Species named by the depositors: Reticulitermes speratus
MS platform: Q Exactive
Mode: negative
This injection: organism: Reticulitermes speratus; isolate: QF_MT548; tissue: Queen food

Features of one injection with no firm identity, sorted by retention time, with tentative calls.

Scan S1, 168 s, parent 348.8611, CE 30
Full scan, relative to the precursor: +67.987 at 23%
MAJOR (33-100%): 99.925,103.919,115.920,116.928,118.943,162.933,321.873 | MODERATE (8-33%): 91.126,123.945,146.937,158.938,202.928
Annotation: Reads as inorganic or metal-containing ion. (p = 0.80)

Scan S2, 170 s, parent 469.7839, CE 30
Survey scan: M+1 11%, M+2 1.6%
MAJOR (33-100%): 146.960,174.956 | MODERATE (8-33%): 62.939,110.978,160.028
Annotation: Reads as inorganic or metal-containing ion. (p = 0.65)

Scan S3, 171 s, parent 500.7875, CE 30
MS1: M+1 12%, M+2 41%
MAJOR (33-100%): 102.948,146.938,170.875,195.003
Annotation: Reads as inorganic or metal-containing ion. (p = 0.65)

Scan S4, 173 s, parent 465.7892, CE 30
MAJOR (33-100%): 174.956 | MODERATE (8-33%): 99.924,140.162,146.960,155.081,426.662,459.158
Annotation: Reads as inorganic or metal-containing ion. (p = 0.65)

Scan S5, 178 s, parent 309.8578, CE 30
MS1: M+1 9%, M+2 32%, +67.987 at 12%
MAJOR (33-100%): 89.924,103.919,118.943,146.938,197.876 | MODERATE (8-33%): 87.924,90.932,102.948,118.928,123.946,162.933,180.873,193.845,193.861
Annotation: Reads as inorganic or metal-containing ion. (p = 0.65)

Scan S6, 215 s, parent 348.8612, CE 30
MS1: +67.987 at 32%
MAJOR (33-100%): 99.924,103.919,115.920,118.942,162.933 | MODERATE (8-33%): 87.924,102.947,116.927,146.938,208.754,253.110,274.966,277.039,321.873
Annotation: Reads as inorganic or metal-containing ion. (p = 0.80)

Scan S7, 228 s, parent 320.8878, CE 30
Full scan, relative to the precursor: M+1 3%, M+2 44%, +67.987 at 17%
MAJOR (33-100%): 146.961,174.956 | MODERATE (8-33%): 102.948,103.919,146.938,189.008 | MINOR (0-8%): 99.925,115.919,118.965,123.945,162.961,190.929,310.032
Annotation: Reads as inorganic or metal-containing ion. (p = 0.80)

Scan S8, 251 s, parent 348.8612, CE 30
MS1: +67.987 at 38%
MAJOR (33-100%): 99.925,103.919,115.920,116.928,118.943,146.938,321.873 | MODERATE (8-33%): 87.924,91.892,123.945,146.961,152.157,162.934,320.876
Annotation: Reads as inorganic or metal-containing ion. (p = 0.80)

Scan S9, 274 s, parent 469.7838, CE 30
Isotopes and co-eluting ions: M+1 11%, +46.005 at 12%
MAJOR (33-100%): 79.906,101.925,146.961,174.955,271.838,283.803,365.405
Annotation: Reads as inorganic or metal-containing ion. (p = 0.65)

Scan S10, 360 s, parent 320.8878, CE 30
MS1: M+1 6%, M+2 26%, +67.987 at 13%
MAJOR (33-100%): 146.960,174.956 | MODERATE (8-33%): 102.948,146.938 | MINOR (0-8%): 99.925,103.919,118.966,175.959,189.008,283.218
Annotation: Reads as inorganic or metal-containing ion. (p = 0.80)

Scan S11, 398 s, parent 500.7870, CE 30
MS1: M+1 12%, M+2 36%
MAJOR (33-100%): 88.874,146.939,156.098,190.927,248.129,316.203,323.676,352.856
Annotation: Reads as inorganic or metal-containing ion. (p = 0.65)

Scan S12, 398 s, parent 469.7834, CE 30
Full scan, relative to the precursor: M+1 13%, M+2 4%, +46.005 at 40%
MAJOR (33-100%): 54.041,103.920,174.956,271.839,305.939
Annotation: Reads as inorganic or metal-containing ion. (p = 0.65)

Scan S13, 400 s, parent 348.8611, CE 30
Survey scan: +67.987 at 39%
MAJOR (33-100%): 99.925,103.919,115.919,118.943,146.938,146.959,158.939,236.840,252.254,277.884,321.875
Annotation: Reads as inorganic or metal-containing ion. (p = 0.65)

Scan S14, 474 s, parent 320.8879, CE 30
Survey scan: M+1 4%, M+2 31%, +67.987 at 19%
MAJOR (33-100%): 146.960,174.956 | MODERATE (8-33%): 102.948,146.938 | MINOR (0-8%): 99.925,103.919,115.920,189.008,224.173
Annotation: Reads as inorganic or metal-containing ion. (p = 0.80)

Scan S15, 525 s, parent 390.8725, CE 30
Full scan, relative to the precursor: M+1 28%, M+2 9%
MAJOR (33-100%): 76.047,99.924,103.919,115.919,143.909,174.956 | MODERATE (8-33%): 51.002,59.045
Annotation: Reads as inorganic or metal-containing ion. (p = 0.65)

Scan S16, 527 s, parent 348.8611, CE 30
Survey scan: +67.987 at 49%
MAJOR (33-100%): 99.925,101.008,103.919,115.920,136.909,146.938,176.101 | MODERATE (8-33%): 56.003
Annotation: Reads as inorganic or metal-containing ion. (p = 0.65)

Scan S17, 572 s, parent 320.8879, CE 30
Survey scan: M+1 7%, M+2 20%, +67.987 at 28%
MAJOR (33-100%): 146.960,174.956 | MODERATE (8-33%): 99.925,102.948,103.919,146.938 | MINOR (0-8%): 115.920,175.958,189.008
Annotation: Reads as inorganic or metal-containing ion. (p = 0.80)

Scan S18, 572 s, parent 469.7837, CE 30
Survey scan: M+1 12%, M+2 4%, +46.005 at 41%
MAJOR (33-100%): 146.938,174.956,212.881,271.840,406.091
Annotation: Reads as inorganic or metal-containing ion. (p = 0.65)

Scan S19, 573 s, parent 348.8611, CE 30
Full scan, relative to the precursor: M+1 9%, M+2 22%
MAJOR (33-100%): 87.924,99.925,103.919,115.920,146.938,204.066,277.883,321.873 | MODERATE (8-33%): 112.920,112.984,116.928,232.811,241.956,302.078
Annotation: Reads as inorganic or metal-containing ion. (p = 0.65)

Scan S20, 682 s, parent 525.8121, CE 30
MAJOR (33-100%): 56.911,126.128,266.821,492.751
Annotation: Reads as inorganic or metal-containing ion. (p = 0.65) The spectrum may be mixed.

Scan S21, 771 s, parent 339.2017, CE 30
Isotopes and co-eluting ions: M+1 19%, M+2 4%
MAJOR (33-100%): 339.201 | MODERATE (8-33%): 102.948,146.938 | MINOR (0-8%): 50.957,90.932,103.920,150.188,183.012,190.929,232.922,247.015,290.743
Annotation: Ion formula probably C19H31O3S-.

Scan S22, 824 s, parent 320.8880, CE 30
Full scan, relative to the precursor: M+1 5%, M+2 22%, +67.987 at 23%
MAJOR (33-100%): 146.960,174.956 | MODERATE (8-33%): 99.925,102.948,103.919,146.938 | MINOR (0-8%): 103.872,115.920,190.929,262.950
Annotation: Reads as inorganic or metal-containing ion. (p = 0.80)

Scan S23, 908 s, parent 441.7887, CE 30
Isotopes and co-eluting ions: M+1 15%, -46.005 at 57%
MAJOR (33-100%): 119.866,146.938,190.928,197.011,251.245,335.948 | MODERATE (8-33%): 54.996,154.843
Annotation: Reads as inorganic or metal-containing ion. (p = 0.65)

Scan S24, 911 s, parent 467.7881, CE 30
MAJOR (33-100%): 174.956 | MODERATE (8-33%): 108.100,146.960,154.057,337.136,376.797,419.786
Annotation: Reads as inorganic or metal-containing ion. (p = 0.65)

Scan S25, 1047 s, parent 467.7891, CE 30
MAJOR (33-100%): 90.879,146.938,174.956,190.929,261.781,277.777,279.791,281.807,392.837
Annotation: Reads as inorganic or metal-containing ion. (p = 0.65)

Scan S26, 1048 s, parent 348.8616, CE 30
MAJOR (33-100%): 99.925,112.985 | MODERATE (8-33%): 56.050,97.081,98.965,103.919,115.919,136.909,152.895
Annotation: Reads as inorganic or metal-containing ion. (p = 0.80) The spectrum may be mixed.

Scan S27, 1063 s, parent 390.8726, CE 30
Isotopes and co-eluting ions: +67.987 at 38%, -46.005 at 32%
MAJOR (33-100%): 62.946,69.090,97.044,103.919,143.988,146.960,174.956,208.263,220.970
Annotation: Reads as inorganic or metal-containing ion. (p = 0.65)

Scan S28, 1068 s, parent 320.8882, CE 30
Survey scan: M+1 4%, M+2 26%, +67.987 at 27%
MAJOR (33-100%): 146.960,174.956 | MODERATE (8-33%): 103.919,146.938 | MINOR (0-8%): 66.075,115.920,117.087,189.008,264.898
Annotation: Reads as inorganic or metal-containing ion. (p = 0.80)

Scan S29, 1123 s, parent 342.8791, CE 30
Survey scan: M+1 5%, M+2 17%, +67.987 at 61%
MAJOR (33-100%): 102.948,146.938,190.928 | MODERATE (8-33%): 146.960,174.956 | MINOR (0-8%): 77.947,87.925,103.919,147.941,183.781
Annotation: Reads as inorganic or metal-containing ion. (p = 0.80)
